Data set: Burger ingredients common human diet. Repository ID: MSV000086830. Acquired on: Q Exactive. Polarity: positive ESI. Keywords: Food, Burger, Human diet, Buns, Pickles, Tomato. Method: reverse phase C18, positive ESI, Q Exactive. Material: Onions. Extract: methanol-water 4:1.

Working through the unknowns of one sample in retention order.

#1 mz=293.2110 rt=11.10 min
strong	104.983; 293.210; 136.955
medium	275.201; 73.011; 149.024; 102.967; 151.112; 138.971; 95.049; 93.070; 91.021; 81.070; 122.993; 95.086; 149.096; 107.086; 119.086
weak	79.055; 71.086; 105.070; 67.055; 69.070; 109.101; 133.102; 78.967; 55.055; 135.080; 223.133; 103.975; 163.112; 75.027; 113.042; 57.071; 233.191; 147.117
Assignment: The ion is C18H29O3+. This scan alone may not settle the call. Some main peaks are unassigned, so the spectrum may be mixed.

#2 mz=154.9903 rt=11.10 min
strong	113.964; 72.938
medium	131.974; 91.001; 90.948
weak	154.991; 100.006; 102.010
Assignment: Likely iron adduct ion: FeC4H7N2O+. Estimated probability 0.86.

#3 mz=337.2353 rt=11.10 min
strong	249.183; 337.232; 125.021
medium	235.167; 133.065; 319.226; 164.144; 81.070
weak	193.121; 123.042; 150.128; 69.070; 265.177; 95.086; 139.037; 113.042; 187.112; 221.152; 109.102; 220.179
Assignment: Low-mass fragments fit 164.144 C11H18N+, 150.128 C10H16N+, 95.086 C7H11+, 81.070 C6H9+, 69.070 C5H9+. Tentative formulas, best first: C18H34NaO4+ 0.11. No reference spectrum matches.
